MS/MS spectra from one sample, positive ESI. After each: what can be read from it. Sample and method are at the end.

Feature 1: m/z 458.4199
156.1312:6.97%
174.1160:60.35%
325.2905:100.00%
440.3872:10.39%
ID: Tentative composition C27H56NO4+. A better scan would help confirm this. Some main peaks are unassigned, so the spectrum may be mixed. Observed at 14.6 min.

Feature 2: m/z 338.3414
95.0853:15.25% <C7H11+>
97.1010:23.94% <C7H13+>
100.0755:8.58% <C5H10NO+>
109.1011:13.89% <C8H13+>
111.0804:8.20% <C7H11O+>
111.1167:16.06% <C8H15+>
114.0913:15.45% <C6H12NO+>
121.1011:12.68% <C9H13+>
123.1169:9.33% <C9H15+>
125.0961:8.58% <C8H13O+>
128.1071:13.89% <C7H14NO+>
135.1170:17.74% <C10H15+>
142.1227:9.84% <C8H16NO+>
149.1325:16.94% <C11H17+>
163.1482:10.70% <C12H19+>
303.3047:36.18% <C22H39+ (loss of H2O + NH3)>
321.3155:32.81% <C22H41O+ (loss of NH3)>
338.3418:100.00% <C22H44NO+ (precursor)>
ID: Tentatively the lipid FA 22:1 amide (C22H43NO, [M+H]+). Observed at 14.6 min.

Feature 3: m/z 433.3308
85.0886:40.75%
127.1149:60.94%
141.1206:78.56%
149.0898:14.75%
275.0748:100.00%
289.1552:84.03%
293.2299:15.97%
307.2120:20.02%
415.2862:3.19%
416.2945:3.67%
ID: Tentative composition C27H45O4+. A better scan would help confirm this. Some main peaks are unassigned, so the spectrum may be mixed. Observed at 14.7 min.

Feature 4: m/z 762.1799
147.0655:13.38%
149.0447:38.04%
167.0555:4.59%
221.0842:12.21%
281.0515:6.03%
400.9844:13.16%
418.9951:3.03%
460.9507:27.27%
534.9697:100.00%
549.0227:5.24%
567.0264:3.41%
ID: Reads as siloxane background ion. A better scan would help confirm this. Observed at 14.7 min.

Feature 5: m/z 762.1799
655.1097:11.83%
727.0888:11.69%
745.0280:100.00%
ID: Reads as siloxane background ion. A better scan would help confirm this. Observed at 14.7 min.

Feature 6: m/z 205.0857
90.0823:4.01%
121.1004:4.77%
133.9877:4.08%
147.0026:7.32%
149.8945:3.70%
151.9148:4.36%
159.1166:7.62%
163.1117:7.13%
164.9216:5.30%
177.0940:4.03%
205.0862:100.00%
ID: Composition C12H13O3+; not identified further. A better scan would help confirm this. Observed at 14.7 min.

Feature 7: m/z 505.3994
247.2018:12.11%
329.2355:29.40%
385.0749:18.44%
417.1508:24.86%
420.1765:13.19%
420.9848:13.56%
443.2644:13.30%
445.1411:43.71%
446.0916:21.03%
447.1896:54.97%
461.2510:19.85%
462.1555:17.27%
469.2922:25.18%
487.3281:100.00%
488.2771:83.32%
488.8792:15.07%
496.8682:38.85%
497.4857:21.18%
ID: Tentative composition C30H53N2O4+. A better scan would help confirm this. Observed at 14.7 min.

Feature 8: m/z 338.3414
95.0853:9.03% <C7H11+>
97.1009:15.19% <C7H13+>
109.1011:7.87% <C8H13+>
111.1167:11.23% <C8H15+>
114.0912:10.08% <C6H12NO+>
121.1011:8.09% <C9H13+>
123.1168:6.51% <C9H15+>
125.0961:5.17% <C8H13O+>
128.1070:9.11% <C7H14NO+>
135.1168:10.71% <C10H15+>
139.1117:5.16% <C9H15O+>
142.1227:7.32% <C8H16NO+>
149.1324:10.52% <C11H17+>
156.1382:5.41% <C9H18NO+>
163.1481:7.64% <C12H19+>
303.3045:32.25% <C22H39+ (loss of H2O + NH3)>
321.3152:32.69% <C22H41O+ (loss of NH3)>
338.3416:100.00% <C22H44NO+ (precursor)>
ID: Tentatively the lipid FA 22:1 amide (C22H43NO, [M+H]+). Observed at 14.8 min.

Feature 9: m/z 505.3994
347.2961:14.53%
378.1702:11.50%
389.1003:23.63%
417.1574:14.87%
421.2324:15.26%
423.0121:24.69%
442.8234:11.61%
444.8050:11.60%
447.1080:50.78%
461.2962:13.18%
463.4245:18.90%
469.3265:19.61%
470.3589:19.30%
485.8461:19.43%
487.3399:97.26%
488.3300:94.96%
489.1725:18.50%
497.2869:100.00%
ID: Tentative composition C30H53N2O4+. A better scan would help confirm this. Some main peaks are unassigned, so the spectrum may be mixed. Observed at 14.9 min.

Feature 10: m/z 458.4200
156.1383:13.62% <C9H18NO+>
174.1489:77.05% <C9H20NO2+>
325.3099:67.24% <C21H41O2+>
440.4096:5.36% <C27H54NO3+ (loss of H2O)>
458.4201:100.00% <C27H56NO4+ (precursor)>
ID: Composition C27H56NO4+; not identified further. A better scan would help confirm this. Observed at 14.9 min.

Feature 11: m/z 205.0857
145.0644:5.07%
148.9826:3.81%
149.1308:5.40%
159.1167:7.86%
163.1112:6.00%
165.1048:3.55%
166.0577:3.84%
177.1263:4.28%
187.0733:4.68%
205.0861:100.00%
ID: Tentative composition C12H13O3+. A better scan would help confirm this. Observed at 14.9 min.

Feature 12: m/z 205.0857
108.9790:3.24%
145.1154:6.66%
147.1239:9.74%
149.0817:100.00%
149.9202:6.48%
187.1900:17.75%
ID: Tentative composition C12H13O3+. A better scan would help confirm this. Some main peaks are unassigned, so the spectrum may be mixed. Observed at 14.9 min.

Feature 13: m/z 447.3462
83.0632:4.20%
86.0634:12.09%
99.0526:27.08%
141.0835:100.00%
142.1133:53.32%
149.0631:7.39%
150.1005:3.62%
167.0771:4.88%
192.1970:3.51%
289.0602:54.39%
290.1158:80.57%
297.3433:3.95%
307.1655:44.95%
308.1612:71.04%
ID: Tentative composition C28H47O4+. A better scan would help confirm this. Some main peaks are unassigned, so the spectrum may be mixed. Observed at 14.9 min.

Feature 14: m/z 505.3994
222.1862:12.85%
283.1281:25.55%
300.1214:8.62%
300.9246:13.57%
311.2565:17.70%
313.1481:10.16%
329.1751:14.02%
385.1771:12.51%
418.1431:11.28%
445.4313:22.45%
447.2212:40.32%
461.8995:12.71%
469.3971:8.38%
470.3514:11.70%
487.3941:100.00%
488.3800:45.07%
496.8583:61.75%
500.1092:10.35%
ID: Tentative composition C30H53N2O4+. Observed at 15.1 min.

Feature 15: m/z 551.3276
327.0774:3.57%
383.1407:29.37% <C22H24O4P+>
439.2032:100.00% <C26H32O4P+>
495.2659:15.69% <C30H40O4P+ (loss of C4H8)>
ID: [M+H]+ of C34H47O4P; best candidate, uncertain: bis(2,4-ditert-butylphenyl) phenyl phosphate, CC(C)(C)c1ccc(OP(=O)(Oc2ccccc2)Oc2ccc(C(C)(C)C)cc2C(C)(C)C)c(C(C)(C)C)c1. Class: Organic phosphoric acids and derivatives. Observed at 15.1 min.
Chance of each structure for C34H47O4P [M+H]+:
bis(2,4-ditert-butylphenyl) phenyl phosphate, CC(C)(C)c1ccc(OP(=O)(Oc2ccccc2)Oc2ccc(C(C)(C)C)cc2C(C)(C)C)c(C(C)(C)C)c1, p=0.55
other, p=0.45

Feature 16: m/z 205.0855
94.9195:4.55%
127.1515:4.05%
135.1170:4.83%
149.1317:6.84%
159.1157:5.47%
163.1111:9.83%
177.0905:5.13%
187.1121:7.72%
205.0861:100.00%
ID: Tentative composition C12H13O3+. A better scan would help confirm this. Observed at 15.1 min.

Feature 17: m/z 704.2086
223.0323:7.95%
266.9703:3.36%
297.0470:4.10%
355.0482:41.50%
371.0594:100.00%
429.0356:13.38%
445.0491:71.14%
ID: Reads as siloxane background ion. A better scan would help confirm this. Observed at 15.2 min.

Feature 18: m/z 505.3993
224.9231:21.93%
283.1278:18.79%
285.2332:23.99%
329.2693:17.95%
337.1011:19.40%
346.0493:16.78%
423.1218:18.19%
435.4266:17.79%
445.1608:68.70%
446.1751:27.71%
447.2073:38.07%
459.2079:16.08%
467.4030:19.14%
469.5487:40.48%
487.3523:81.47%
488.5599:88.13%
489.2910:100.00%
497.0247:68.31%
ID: Tentative composition C30H53N2O4+. A better scan would help confirm this. Some main peaks are unassigned, so the spectrum may be mixed. Observed at 15.2 min.

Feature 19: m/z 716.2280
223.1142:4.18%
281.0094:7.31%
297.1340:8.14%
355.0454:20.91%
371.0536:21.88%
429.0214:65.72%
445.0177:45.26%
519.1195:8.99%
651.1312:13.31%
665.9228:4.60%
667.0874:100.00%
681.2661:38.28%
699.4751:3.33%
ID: Reads as siloxane background ion. A better scan would help confirm this. Observed at 15.2 min.

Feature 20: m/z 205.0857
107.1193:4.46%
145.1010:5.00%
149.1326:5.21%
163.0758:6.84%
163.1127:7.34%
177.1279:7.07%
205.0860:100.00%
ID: Tentative composition C12H13O3+. A better scan would help confirm this. Observed at 15.3 min.

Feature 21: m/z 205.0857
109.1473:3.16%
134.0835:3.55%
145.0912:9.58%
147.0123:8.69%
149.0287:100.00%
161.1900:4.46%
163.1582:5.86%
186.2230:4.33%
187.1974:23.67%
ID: Composition C12H13O3+; not identified further. A better scan would help confirm this. Some main peaks are unassigned, so the spectrum may be mixed. Observed at 15.3 min.

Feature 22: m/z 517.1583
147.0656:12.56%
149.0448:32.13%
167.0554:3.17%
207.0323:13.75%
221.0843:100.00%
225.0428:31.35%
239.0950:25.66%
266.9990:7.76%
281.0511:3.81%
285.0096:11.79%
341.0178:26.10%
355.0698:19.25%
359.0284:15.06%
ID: Reads as siloxane background ion. Observed at 15.4 min.

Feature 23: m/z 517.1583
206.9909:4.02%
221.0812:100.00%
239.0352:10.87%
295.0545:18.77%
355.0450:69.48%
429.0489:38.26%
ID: Reads as siloxane background ion. A better scan would help confirm this. Observed at 15.4 min.

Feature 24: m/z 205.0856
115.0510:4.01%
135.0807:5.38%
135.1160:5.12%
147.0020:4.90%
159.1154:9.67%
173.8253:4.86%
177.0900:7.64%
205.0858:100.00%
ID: Tentative composition C12H13O3+. A better scan would help confirm this. Observed at 15.5 min.

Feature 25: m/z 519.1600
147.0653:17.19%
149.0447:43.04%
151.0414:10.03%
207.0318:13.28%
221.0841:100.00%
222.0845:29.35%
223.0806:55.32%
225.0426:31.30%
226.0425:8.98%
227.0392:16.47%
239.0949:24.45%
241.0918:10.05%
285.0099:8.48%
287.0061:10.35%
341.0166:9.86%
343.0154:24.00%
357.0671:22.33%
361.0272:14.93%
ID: Reads as siloxane background ion. Observed at 15.5 min.

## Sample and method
Instrument: LTQ Velos ETD
Run type: pooled QC
Method: LC-MS/MS lipidomics, positive mode
Dataset: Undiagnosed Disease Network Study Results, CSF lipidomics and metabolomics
